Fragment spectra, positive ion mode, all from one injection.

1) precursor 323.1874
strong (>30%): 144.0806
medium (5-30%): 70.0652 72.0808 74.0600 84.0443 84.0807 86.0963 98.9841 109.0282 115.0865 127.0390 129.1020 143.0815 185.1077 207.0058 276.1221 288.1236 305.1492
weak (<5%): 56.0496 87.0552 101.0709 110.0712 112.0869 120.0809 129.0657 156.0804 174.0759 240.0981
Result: Low-mass fragments fit 144.0806 C10H10N+, 115.0865 C5H11N2O+, 109.0282 C6H5O2+, 86.0963 C5H12N+, 84.0807 C5H10N+, 84.0443 C4H6NO+, 72.0808 C4H10N+, 70.0652 C4H8N+. Often a marker: 86.0963 (leucine or isoleucine immonium), 84.0443 (glutamate or glutamine fragment), 70.0652 (proline immonium); isomers are possible. No formula scored well. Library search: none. Retention time: 1.1 min.

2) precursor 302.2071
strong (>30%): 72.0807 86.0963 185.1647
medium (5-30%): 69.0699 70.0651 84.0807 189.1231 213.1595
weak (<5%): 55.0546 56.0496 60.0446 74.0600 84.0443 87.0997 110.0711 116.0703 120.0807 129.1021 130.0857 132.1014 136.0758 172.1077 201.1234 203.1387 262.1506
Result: Assigned ions: 86.0963 C5H12N+, 72.0807 C4H10N+. Tentatively Ile-Val-Ala, CCC(C)C(N)C(=O)NC(C(=O)NC(C)C(=O)O)C(C)C or a related isomer (C14H27N3O4, [M+H]+). Class: Polypeptides. (p = 0.51). Retention time: 0.7 min.
Structure candidates for C14H27N3O4 [M+H]+, most likely first: Ile-Val-Ala, CCC(C)C(N)C(=O)NC(C(=O)NC(C)C(=O)O)C(C)C: 0.24 | Val-Ile-Ala, CCC(C)C(NC(=O)C(N)C(C)C)C(=O)NC(C)C(=O)O: 0.04 | Leu-Val-Ala, CC(C)CC(N)C(=O)NC(C(=O)NC(C)C(=O)O)C(C)C: 0.03 | something else: 0.69

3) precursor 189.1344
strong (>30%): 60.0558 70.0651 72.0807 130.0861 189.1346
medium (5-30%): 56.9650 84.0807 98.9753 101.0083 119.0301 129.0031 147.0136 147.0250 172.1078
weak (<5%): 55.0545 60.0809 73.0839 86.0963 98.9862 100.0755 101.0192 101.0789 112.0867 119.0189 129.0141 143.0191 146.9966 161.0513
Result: Neutral losses: NH3 to 172.1078. Fragments: 130.0861 C6H12NO2+, 72.0807 C4H10N+, 70.0651 C4H8N+. Likely Arginine methyl ester, COC(=O)C(N)CCCN=C(N)N or a close isomer (C7H16N4O2, [M+H]+). Class: Carboxylic acids and derivatives. (p = 0.75). Retention time: 0.3 min.

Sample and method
Source: Mus musculus
Acquired on: Q Exactive
Study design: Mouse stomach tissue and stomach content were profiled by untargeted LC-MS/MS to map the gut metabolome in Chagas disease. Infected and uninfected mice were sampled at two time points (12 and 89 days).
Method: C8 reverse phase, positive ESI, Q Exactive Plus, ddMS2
Material: stomach tissue
Title: Mice GIMap Stomach Positive
